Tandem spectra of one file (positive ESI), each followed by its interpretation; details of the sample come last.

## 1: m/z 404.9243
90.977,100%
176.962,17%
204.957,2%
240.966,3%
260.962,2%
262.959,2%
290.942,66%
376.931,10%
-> Reads as inorganic or metal-containing ion. Estimated probability 0.80. RT 1.1 min.

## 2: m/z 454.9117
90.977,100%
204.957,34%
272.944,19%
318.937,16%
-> Reads as inorganic or metal-containing ion. Estimated probability 0.80. RT 1.1 min.

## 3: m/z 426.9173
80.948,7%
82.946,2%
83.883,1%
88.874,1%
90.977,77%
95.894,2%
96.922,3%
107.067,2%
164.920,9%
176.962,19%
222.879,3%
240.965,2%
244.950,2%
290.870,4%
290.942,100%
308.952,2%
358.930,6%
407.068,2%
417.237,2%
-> Reads as inorganic or metal-containing ion. Estimated probability 0.80. RT 1.1 min.

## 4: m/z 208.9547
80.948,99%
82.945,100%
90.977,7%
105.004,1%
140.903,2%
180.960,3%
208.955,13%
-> Reads as inorganic or metal-containing ion. Estimated probability 0.80. RT 1.2 min.

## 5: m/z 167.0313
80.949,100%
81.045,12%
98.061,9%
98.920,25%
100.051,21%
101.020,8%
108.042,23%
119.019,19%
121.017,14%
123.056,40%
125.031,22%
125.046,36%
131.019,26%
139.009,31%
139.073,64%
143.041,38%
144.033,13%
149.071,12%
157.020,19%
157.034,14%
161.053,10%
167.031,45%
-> Ion formula probably C6H8NaO4+. Another ion of the same compound would help confirm this. RT 1.2 min.

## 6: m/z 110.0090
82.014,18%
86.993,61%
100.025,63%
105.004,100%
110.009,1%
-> Likely magnesium adduct ion: MgC3H4NO2+. Estimated probability 0.96. RT 1.2 min.

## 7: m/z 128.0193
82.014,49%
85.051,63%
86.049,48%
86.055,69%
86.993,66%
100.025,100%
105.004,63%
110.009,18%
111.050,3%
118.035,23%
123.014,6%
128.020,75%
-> Likely magnesium adduct ion: MgC3H6NO3+. Estimated probability 0.73. RT 1.2 min.

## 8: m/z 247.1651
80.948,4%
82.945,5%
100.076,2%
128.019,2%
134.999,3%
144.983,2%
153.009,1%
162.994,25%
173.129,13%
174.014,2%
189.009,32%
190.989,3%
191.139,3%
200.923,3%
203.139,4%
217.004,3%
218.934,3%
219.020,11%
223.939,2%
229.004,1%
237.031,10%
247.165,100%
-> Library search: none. No formula scored well. Low-mass fragments fit 173.129 C8H17N2O2+, 100.076 C5H10NO+. RT 1.2 min.

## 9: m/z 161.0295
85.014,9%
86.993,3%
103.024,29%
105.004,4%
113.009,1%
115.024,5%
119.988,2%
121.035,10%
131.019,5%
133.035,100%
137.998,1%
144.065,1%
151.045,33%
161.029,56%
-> Likely magnesium adduct ion: MgC4H9O5+. Estimated probability 0.94. RT 1.2 min.

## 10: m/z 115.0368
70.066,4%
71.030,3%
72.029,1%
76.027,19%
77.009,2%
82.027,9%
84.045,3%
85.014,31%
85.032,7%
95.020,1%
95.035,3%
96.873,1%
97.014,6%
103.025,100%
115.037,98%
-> Likely magnesium adduct ion: MgC5H8Na+. Estimated probability 0.73. RT 1.2 min.

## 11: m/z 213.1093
71.050,2%
85.051,1%
87.045,2%
96.922,1%
115.037,2%
125.071,9%
127.073,25%
139.073,3%
152.998,1%
166.096,1%
167.053,2%
167.068,1%
171.009,1%
174.980,2%
176.977,1%
181.083,2% C6H9N6O+ loss of CH4O
185.063,4%
192.991,1%
195.049,1%
195.099,22% C7H11N6O+ loss of H2O
203.074,1%
213.109,100% precursor
-> Ion formula probably C7H13N6O2+. Estimated probability 0.62. RT 1.2 min.
Possible structures (probability): 4-[(4,6-diamino-1,3,5-triazin-2-yl)amino]butanoic acid, Nc1nc(N)nc(NCCCC(=O)O)n1 as [M+H]+: 9% | Nc1nc(N)nc(NC(CO)(CO)CO)n1 as [M+H-H2O]+: 6% | something else: 85%

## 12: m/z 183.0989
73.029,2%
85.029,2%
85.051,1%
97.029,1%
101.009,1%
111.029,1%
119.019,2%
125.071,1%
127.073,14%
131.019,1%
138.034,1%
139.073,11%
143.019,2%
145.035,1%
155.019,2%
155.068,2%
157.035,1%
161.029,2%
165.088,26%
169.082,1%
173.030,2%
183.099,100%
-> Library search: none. No formula scored well. Neutral losses: H2O to 165.088. Low-mass fragments fit 73.029 C3H5O2+. RT 1.2 min.

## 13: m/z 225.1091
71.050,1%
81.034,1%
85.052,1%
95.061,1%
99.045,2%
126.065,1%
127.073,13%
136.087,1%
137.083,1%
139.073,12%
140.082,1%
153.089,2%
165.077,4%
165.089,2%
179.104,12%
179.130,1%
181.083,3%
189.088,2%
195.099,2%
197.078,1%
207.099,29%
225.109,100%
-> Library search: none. No formula scored well. Neutral losses: H2O to 207.099, CH2O2 to 179.104. Low-mass fragments fit 99.045 C5H7O2+. RT 1.2 min.

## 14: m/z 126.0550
80.050,6% C5H6N+ loss of CH2O2
83.061,4%
84.045,12% C4H6NO+ loss of C2H2O
84.069,2%
84.081,2%
85.052,3%
95.025,8%
97.076,2%
98.061,2% C5H8NO+ loss of CO
98.072,2%
98.097,3%
108.045,36% C6H6NO+ loss of H2O
109.040,39%
110.072,2%
111.032,2%
126.055,100% precursor
-> Likely formula C6H7NO2 ([M+H]+, ion C6H8NO2+). Estimated probability 0.97. RT 1.2 min.

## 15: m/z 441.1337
144.993,8% C3H6NaO3S+
146.989,6%
232.061,100%
233.065,14%
234.057,77%
250.058,2%
252.056,3%
-> Ion formula probably C14H30N2NaO8S2+. Estimated probability 0.86. RT 1.3 min.

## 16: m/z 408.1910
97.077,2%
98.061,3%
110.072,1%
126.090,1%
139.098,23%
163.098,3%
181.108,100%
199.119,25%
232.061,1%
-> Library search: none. Ranked ion formulas (unconfirmed): C15H30N5O6S+ 0.24. Low-mass fragments fit 139.098 C6H11N4+. RT 1.3 min.

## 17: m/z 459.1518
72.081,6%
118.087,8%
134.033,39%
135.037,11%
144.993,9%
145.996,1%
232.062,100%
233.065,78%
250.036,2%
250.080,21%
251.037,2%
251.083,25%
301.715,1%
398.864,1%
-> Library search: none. No formula scored well. Low-mass fragments fit 118.087 C5H12NO2+, 72.081 C4H10N+. RT 1.3 min.

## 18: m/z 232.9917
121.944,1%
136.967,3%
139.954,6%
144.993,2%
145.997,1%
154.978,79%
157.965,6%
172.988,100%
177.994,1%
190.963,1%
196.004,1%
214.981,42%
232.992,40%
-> Reads as inorganic or metal-containing ion. Estimated probability 0.80. RT 1.4 min.

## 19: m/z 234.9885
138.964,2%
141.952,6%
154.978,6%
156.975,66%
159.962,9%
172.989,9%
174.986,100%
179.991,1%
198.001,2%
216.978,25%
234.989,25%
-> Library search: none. Ranked ion formulas (unconfirmed): C5H8NaO7S+ 0.14. Neutral losses: H2O to 216.978. RT 1.4 min.

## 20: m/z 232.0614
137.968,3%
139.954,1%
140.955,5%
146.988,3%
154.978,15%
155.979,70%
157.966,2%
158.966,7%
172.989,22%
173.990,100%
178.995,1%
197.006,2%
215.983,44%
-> The ion is C7H15NNaO4S+. A better scan would help confirm this. Some main peaks are unassigned, so the spectrum may be mixed. RT 1.4 min.

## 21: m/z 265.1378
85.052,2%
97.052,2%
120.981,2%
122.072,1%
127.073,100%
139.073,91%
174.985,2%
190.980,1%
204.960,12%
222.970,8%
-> Tentatively Nc1nc(N)nc(NCNc2nc(N)nc(N)n2)n1 or a related isomer (C7H12N12, [M+H]+). Estimated probability 0.51. RT 1.4 min.
Possible structures for C7H12N12 [M+H]+ (probability): Nc1nc(N)nc(NCNc2nc(N)nc(N)n2)n1: 42% | something else: 58%

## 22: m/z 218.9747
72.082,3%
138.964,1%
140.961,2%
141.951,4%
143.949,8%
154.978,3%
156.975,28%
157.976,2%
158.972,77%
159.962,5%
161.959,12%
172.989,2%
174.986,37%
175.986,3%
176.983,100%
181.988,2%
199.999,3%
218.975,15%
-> Reads as inorganic or metal-containing ion. Estimated probability 0.80. RT 1.4 min.

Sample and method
The study covers: Fungi, Bacteria, Eukaryota
Preparation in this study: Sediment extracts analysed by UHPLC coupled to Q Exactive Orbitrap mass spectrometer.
Study design: Ocean sediments from the Arctic and the Gulf of Maine were profiled by untargeted metabolomics. The runs are single environmental samples with no treatment groups.
Sample metadata: method: UHPLC Q Exactive Orbitrap; material: ocean sediment
Study: Ocean Sediments
Accession: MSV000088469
